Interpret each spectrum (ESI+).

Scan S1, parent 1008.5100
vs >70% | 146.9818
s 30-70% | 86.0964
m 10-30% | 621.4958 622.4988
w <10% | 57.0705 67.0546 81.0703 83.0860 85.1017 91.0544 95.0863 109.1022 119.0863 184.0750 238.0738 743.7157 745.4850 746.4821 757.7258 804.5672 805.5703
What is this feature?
Small ions: 95.0863 C7H11+, 86.0964 C5H12N+. No formula scored well. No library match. It comes off at 7.7 min.

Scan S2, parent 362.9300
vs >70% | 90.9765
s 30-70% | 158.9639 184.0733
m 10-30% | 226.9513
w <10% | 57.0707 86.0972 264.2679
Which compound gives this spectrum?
Reads as salt cluster ion (C2H9O10SNa6+). It comes off at 7.7 min.

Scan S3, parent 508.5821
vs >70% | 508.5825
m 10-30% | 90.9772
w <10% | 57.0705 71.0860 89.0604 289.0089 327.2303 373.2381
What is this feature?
Tentative composition C35H74N+. A better scan would help confirm this. It comes off at 7.6 min.

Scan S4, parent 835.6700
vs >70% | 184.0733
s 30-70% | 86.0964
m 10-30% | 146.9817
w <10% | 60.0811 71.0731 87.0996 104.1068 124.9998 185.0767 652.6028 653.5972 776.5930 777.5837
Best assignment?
Tentative composition C47H93N2NaO6P+. Likely class: Sphingolipids. A better scan would help confirm this. It comes off at 7.7 min.
Assigned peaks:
- m/z 86.0964 C5H12N+
- m/z 146.9817 C2H5NaO4P+

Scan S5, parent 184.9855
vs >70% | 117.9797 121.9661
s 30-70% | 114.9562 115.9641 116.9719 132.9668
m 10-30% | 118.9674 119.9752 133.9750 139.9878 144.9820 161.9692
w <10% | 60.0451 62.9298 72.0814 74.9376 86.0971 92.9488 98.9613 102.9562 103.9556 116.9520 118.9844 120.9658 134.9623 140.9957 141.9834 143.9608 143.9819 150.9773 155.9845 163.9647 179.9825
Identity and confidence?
Likely inorganic or metal-containing ion. It comes off at 7.6 min.

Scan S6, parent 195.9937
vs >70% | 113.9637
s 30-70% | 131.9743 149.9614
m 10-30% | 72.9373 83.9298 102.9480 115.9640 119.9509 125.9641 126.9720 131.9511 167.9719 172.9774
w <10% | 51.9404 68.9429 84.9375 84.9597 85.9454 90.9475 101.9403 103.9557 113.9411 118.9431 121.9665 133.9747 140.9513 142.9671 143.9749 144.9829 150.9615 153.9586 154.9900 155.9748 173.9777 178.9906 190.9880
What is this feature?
Likely inorganic or metal-containing ion. It comes off at 7.7 min.

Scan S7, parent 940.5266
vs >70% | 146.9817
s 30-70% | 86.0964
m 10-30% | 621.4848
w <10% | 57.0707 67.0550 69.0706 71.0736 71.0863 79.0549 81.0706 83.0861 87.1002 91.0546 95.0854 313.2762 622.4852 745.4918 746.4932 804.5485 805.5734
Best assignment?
Small ions: 95.0854 C7H11+, 86.0964 C5H12N+, 81.0706 C6H9+. No formula scored well. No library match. It comes off at 7.5 min.

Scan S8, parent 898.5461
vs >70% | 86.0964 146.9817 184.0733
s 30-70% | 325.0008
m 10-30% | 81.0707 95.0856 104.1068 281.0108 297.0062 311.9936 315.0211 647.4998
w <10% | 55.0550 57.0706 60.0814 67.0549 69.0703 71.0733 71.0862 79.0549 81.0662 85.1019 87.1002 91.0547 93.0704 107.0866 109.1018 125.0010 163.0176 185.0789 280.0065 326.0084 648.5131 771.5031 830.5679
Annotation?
Small ions: 109.1018 C8H13+, 104.1068 C5H14NO+, 95.0856 C7H11+, 93.0704 C7H9+, 86.0964 C5H12N+, 85.1019 C6H13+, 81.0707 C6H9+, 67.0549 C5H7+, 57.0706 C4H9+. No formula scored well. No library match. It comes off at 7.7 min.

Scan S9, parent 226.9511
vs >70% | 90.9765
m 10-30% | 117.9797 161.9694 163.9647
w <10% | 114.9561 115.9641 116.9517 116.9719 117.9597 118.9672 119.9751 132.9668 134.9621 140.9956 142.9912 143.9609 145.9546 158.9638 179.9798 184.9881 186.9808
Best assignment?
Likely inorganic or metal-containing ion. It comes off at 7.6 min.

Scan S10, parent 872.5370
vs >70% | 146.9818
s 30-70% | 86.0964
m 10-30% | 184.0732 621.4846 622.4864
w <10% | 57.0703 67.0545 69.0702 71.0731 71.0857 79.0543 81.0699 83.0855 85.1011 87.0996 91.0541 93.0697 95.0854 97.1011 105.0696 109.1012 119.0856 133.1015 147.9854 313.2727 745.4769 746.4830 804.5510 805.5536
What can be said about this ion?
Small ions: 95.0854 C7H11+, 86.0964 C5H12N+, 81.0699 C6H9+, 57.0703 C4H9+. No formula scored well. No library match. It comes off at 7.7 min.

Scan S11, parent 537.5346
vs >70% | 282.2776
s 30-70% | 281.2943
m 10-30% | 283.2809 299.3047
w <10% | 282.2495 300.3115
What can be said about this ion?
[M+H]+ of C34H68N2O2; a weak lead is N-[2-(hexadecanoylamino)ethyl]hexadecanamide, CCCCCCCCCCCCCCCC(=O)NCCNC(=O)CCCCCCCCCCCCCCC or something close to it. Likely class: Fatty Acyls. It comes off at 7.6 min.
Assigned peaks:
- m/z 281.2943 C18H37N2+
- m/z 282.2776 C18H36NO+
- m/z 299.3047 C18H39N2O+
Chance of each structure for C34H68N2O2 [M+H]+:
- N-[2-(hexadecanoylamino)ethyl]hexadecanamide, CCCCCCCCCCCCCCCC(=O)NCCNC(=O)CCCCCCCCCCCCCCC (68%)
- other (32%)

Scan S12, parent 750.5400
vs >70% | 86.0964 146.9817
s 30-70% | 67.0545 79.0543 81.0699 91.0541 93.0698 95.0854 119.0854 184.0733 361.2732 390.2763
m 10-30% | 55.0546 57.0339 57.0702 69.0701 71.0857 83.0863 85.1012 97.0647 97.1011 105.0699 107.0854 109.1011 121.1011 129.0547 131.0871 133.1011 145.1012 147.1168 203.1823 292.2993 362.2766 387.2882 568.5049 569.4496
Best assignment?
Ion formula C43H77NO7P+; adduct and structure open. Likely class: Glycerophospholipids. It comes off at 7.7 min.
Assigned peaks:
- m/z 55.0546 C4H7+
- m/z 57.0339 C3H5O+
- m/z 57.0702 C4H9+
- m/z 67.0545 C5H7+
- m/z 69.0701 C5H9+
- m/z 71.0857 C5H11+
- m/z 79.0543 C6H7+
- m/z 81.0699 C6H9+
- m/z 83.0863 C6H11+
- m/z 85.1012 C6H13+
- m/z 86.0964 C5H12N+
- m/z 91.0541 C7H7+
- m/z 93.0698 C7H9+
- m/z 95.0854 C7H11+
- m/z 97.0647 C6H9O+
- m/z 97.1011 C7H13+
- m/z 105.0699 C8H9+
- m/z 107.0854 C8H11+
- m/z 109.1011 C8H13+
- m/z 119.0854 C9H11+
- m/z 121.1011 C9H13+
- m/z 129.0547 C6H9O3+
- m/z 133.1011 C10H13+
- m/z 145.1012 C11H13+
- m/z 147.1168 C11H15+
- m/z 184.0733 C5H15NO4P+
- m/z 292.2993 C20H38N+
- m/z 361.2732 C23H37O3+
- m/z 387.2882 C25H39O3+

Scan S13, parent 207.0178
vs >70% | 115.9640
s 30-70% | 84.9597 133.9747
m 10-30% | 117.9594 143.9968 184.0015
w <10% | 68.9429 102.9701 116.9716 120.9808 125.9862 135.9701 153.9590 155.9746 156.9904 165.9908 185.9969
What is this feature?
Likely inorganic or metal-containing ion. A better scan would help confirm this. It comes off at 7.7 min.

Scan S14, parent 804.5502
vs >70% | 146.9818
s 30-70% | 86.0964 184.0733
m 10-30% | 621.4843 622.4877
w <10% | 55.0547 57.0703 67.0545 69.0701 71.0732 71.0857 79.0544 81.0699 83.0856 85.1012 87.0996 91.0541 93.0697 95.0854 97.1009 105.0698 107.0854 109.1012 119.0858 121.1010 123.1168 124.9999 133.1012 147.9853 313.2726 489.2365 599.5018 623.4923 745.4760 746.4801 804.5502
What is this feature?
Ion C44H80NNaO8P+, likely [M+Na]+ of C44H80NO8P; structure open. Likely class: Glycerophospholipids. It comes off at 7.5 min.
Assigned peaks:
- m/z 57.0703 C4H9+
- m/z 67.0545 C5H7+
- m/z 71.0857 C5H11+
- m/z 81.0699 C6H9+
- m/z 86.0964 C5H12N+
- m/z 91.0541 C7H7+
- m/z 95.0854 C7H11+
- m/z 146.9818 C2H5NaO4P+
- m/z 313.2726 C19H37O3+
- m/z 745.4760 C41H71NaO8P+ (loss of C3H9N)
- m/z 804.5502 C44H80NNaO8P+ (precursor)

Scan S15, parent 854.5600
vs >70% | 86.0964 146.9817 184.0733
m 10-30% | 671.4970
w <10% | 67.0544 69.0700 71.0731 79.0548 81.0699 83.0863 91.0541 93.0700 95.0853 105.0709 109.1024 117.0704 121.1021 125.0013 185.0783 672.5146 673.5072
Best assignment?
Small ions: 95.0853 C7H11+, 93.0700 C7H9+, 91.0541 C7H7+, 86.0964 C5H12N+, 81.0699 C6H9+, 69.0700 C5H9+, 67.0544 C5H7+. No formula scored well. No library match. It comes off at 7.7 min.

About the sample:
Species: Homo sapiens
Instrument: Q Exactive
Preparation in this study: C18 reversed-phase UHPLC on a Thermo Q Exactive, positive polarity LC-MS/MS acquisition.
Material: blood plasma
Method: C18 RP-UHPLC, positive mode, Q Exactive
Project: ONR HumanStudy
MassIVE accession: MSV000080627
